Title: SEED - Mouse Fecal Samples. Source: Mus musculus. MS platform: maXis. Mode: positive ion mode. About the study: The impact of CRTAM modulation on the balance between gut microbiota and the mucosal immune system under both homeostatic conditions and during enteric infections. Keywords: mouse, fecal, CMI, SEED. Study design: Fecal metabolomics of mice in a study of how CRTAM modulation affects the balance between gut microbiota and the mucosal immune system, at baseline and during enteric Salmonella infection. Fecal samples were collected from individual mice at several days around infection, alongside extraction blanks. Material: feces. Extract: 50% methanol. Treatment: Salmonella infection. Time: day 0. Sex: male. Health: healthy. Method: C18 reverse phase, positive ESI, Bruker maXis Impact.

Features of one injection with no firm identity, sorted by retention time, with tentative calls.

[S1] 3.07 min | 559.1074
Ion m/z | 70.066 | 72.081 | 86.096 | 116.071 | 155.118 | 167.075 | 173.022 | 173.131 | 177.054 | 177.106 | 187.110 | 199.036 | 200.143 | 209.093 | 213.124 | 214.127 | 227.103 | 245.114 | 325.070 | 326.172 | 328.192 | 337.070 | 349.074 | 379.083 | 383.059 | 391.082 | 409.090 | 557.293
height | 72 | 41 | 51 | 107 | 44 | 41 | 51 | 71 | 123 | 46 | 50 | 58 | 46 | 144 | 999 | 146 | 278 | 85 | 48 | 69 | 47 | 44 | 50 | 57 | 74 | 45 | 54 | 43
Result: Low-mass fragments fit 116.071 C5H10NO2+, 70.066 C4H8N+.

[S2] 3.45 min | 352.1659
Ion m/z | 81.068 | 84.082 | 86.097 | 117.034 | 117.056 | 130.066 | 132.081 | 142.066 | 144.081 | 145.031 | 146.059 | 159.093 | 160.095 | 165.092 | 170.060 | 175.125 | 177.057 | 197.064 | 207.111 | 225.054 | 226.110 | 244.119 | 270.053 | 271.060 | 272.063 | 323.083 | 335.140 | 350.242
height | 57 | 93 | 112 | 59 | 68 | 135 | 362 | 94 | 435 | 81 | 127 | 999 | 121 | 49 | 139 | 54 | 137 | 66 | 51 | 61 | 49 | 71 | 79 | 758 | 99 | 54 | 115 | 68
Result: Losses from the precursor: NH3 to 335.140. Low-mass fragments fit 159.093 C10H11N2+, 144.081 C10H10N+, 142.066 C10H8N+, 132.081 C9H10N+, 130.066 C9H8N+, 86.097 C5H12N+, 84.082 C5H10N+. Commonly read as 159.093 (tryptophan immonium), though other structures fit.

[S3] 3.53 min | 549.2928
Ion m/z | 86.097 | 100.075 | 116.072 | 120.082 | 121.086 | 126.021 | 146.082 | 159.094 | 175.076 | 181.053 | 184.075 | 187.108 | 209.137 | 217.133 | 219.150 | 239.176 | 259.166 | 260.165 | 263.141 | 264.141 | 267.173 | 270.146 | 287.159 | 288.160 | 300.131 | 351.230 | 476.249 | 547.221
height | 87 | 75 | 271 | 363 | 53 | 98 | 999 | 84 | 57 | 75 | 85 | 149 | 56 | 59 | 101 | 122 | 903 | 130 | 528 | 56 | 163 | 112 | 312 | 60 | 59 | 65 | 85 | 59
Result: Best ion formula, uncertain: C26H46NO9S+. What was isolated is the M+1 isotope of that ion.

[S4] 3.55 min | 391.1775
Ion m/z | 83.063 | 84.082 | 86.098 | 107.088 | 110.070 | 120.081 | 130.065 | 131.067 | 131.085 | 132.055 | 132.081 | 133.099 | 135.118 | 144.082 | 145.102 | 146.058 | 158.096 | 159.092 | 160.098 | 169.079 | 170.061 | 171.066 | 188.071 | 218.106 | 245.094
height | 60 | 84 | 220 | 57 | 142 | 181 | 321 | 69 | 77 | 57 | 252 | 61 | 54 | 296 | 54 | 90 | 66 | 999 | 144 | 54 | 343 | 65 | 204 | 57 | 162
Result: [M+H]+ of C22H22N4O3; probably H-trp-trp-oh, NC(Cc1c[nH]c2ccccc12)C(=O)NC(Cc1c[nH]c2ccccc12)C(=O)O or a near isomer.
Peak formulas, by exact mass: 245.094: C13H13N2O3+ | 188.071: C11H10NO2+ | 170.061: C11H8NO+ | 160.098: C7H14NO3+ | 159.092: C10H11N2+ | 145.102: C11H13+ | 144.082: C10H10N+ | 135.118: C10H15+ | 133.099: C5H13N2O2+ | 132.081: C9H10N+ | 131.085: C10H11+ | 130.065: C9H8N+ | 120.081: C8H10N+ | 86.098: C5H12N+ | 84.082: C5H10N+
Ranked candidates for C22H22N4O3 [M+H]+: 0.86 H-trp-trp-oh, NC(Cc1c[nH]c2ccccc12)C(=O)NC(Cc1c[nH]c2ccccc12)C(=O)O | 0.14 not listed

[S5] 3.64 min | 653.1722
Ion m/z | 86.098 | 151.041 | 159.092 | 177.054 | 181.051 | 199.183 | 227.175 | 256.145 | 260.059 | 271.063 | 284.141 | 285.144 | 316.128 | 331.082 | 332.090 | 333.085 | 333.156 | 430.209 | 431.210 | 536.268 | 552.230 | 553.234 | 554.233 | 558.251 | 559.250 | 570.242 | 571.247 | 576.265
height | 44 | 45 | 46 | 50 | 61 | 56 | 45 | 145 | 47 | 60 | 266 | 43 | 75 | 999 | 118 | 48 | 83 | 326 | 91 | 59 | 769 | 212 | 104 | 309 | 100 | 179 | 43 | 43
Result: Composition C29H33O17+; not identified further. This scan alone may not settle the call. Some main peaks are unassigned, so the spectrum may be mixed.

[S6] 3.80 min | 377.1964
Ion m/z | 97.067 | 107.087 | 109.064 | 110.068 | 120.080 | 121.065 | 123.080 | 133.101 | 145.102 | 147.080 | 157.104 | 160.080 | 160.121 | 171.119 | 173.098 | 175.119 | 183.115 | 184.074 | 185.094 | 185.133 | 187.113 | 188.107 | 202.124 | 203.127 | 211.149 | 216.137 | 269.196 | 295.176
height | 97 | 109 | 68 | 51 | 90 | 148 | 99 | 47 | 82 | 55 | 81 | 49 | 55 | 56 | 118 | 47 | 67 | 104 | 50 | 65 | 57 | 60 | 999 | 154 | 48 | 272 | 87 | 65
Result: Low-mass fragments fit 145.102 C11H13+, 107.087 C8H11+.

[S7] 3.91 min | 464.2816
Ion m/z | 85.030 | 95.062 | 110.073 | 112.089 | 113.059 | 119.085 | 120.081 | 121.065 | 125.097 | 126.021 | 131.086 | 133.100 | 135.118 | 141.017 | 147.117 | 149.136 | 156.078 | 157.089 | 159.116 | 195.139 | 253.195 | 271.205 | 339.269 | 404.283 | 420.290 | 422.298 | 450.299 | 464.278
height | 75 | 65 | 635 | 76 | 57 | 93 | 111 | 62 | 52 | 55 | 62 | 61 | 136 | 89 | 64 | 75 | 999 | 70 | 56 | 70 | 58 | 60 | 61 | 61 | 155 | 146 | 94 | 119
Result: Low-mass fragments fit 147.117 C11H15+, 131.086 C10H11+, 125.097 C8H13O+, 121.065 C8H9O+, 120.081 C8H10N+. Ranked ion formulas (unconfirmed): C29H38NO4+ (score 0.39, explains 65%).

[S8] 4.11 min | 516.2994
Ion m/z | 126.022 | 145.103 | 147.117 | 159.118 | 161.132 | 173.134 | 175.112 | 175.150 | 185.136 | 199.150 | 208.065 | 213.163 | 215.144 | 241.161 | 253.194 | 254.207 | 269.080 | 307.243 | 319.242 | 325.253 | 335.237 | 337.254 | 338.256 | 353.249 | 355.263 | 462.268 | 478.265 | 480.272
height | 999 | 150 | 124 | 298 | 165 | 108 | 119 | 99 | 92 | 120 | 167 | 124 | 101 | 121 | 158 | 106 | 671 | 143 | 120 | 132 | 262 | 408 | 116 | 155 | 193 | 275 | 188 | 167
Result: [M+H]+ of C26H45NO7S; probably taurohyocholic acid, CC(CCC(=O)NCCS(=O)(=O)O)C1CCC2C3C(O)C(O)C4CC(O)CCC4(C)C3CCC12C or a near isomer. Class: Steroids and steroid derivatives.
Peak formulas, by exact mass: 462.268: C26H40NO4S+ | 353.249: C24H33O2+ | 337.254: C24H33O+ | 335.237: C24H31O+ | 325.253: C23H33O+ | 319.242: C24H31+ | 307.243: C23H31+ | 241.161: C17H21O+ | 215.144: C15H19O+ | 208.065: C7H14NO4S+ | 199.150: C15H19+ | 185.136: C11H21S+ | 175.112: C12H15O+ | 173.134: C13H17+ | 161.132: C12H17+ | 159.118: C12H15+ | 147.117: C11H15+ | 126.022: C2H8NO3S+
Ranked candidates for C26H45NO7S [M+H]+: 0.45 taurohyocholic acid, CC(CCC(=O)NCCS(=O)(=O)O)C1CCC2C3C(O)C(O)C4CC(O)CCC4(C)C3CCC12C | 0.08 CC(CCC(=O)NCCS(=O)(=O)O)C1CCC2C3(O)CCC4CC(O)CCC4(C)C3CC(O)C12C | 0.03 CC(CCC(=O)NCCS(=O)(=O)O)C1CCC2(O)C3C(O)CC4CC(O)CCC4(C)C3CCC12C | 0.44 not listed
